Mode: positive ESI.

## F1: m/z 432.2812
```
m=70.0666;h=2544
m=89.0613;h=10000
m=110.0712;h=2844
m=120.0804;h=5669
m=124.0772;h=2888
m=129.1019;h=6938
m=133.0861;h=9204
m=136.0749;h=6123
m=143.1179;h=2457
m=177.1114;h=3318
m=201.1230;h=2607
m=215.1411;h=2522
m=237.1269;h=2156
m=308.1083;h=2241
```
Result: By mass alone: 143.1179 C7H15N2O+, 133.0861 C6H13O3+, 129.1019 C6H13N2O+, 120.0804 C8H10N+, 110.0712 C5H8N3+. Commonly read as 133.0861 (polyethylene glycol unit), 120.0804 (phenylalanine immonium), 110.0712 (histidine immonium), though other structures fit. tR 3.0 min.

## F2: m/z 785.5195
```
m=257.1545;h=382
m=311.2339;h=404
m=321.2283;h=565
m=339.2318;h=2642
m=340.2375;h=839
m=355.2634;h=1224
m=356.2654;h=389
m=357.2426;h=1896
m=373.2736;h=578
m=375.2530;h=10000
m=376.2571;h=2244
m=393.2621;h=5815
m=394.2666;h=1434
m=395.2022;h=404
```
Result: Ion formula probably C46H73O10+. Class: Steroids and steroid derivatives. (p = 0.88). tR 4.6 min.
Peaks: 339.2318 C23H31O2+ | 355.2634 C24H35O2+ | 357.2426 C23H33O3+ | 373.2736 C24H37O3+ | 375.2530 C23H35O4+ | 393.2621 C23H37O5+

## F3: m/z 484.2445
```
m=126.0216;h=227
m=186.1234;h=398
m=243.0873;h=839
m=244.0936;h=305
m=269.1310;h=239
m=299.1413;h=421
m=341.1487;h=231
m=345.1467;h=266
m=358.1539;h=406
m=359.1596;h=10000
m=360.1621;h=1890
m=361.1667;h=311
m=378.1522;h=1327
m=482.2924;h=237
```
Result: Ion formula probably C26H34N3O6+. (p = 0.75). tR 4.0 min.
Peaks: 359.1596 C19H23N2O5+ (loss of C7H11NO)

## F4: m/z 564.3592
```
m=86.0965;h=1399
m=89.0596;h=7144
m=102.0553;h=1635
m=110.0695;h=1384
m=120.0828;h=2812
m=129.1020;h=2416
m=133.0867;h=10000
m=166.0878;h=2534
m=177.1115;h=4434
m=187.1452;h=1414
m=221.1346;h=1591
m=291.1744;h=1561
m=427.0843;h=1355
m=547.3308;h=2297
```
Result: Ion formula C24H54NO13+; adduct and structure open. tR 3.3 min.

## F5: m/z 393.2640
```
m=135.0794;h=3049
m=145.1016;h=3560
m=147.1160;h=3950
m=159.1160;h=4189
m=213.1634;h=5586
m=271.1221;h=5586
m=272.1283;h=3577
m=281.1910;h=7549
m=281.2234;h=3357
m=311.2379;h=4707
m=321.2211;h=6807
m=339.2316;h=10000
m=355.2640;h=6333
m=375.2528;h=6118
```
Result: Ion C23H37O5+, likely [M+H]+ of C23H36O5; structure open. Class: Steroids and steroid derivatives. (p = 0.81). tR 4.6 min.
Peaks: 135.0794 C9H11O+ | 145.1016 C11H13+ | 147.1160 C11H15+ | 159.1160 C12H15+ | 213.1634 C16H21+ (loss of C7H16O5) | 321.2211 C23H29O+ (loss of H8O4) | 339.2316 C23H31O2+ (loss of 3 H2O) | 375.2528 C23H35O4+ (loss of H2O)
Possible structures for C23H36O5 [M+H]+ (probability): 20,22-dihydrodigoxigenin, CC12CCC(O)CC1CCC1C2CC(O)C2(C)C(C3COC(=O)C3)CCC12O, p=0.34 | CC12CCC(O)CC1(O)CCC1C2CCC2(C)C(C3COC(=O)C3)CCC12O, p=0.07 | something else, p=0.59

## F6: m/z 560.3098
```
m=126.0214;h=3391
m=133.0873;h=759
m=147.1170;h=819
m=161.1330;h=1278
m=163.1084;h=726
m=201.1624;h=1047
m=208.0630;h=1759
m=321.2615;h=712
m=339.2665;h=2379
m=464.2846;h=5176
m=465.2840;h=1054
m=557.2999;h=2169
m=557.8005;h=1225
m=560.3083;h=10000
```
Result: By mass alone: 147.1170 C11H15+. tR 4.0 min.

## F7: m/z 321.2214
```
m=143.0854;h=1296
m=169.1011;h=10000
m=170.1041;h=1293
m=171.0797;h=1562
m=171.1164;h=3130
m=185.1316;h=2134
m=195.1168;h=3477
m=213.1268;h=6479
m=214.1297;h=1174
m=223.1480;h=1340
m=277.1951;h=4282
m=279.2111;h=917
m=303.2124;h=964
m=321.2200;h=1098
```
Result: Ion formula probably C23H29O+. This scan alone may not settle the call. (p = 0.73). tR 4.5 min.
Peaks: 143.0854 C11H11+ (loss of C12H18O) | 169.1011 C13H13+ (loss of C10H16O) | 171.0797 C12H11O+ (loss of C11H18) | 171.1164 C13H15+ (loss of C10H14O) | 185.1316 C14H17+ (loss of C9H12O) | 195.1168 C15H15+ (loss of C8H14O) | 213.1268 C15H17O+ (loss of C8H12) | 223.1480 C17H19+ (loss of C6H10O) | 277.1951 C21H25+ (loss of C2H4O) | 279.2111 C21H27+ (loss of C2H2O) | 321.2200 C23H29O+ (precursor)

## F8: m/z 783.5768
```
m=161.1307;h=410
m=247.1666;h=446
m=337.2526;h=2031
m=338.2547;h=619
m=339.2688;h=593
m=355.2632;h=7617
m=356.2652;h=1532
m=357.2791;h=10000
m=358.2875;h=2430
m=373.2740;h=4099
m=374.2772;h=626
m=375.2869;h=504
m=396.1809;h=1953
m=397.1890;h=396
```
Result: Tentatively CC(CCC(=O)O)C1CCC2C3C(O)CC4CC(OC(=O)CCC(C)C5CCC6C7C(O)CC8CC(O)CCC8(C)C7CC(O)C56C)CCC4(C)C3CCC12C or a related isomer (C48H78O8, [M+H]+). (p = 0.51). tR 6.1 min.
Peaks: 337.2526 C24H33O+ | 339.2688 C24H35O+ | 355.2632 C24H35O2+ | 357.2791 C24H37O2+ | 373.2740 C24H37O3+
Possible structures for C48H78O8 [M+H]+ (probability): CC(CCC(=O)O)C1CCC2C3C(O)CC4CC(OC(=O)CCC(C)C5CCC6C7C(O)CC8CC(O)CCC8(C)C7CC(O)C56C)CCC4(C)C3CCC12C, p=0.38 | CC(CCC(=O)OC1CCC2(C)C(C1)CC(O)C1C2CC(O)C2(C)C(C(C)CCC(=O)O)CCC12)C1CCC2C3CCC4CC(O)CCC4(C)C3CC(O)C12C, p=0.10 | CC(CCC(=O)OC1CCC2(C)C(C1)CC(O)C1C2CC(O)C2(C)C(C(C)CCC(=O)O)CCC12)C1CCC2C3C(O)CC4CC(O)CCC4(C)C3CCC12C, p=0.07 | something else, p=0.45

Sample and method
Organism or sample type: Mus musculus
Mass spectrometer: impact
Method: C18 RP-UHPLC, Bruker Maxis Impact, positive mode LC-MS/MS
Keywords: GNPS, Metabolomics, mus musculus
MassIVE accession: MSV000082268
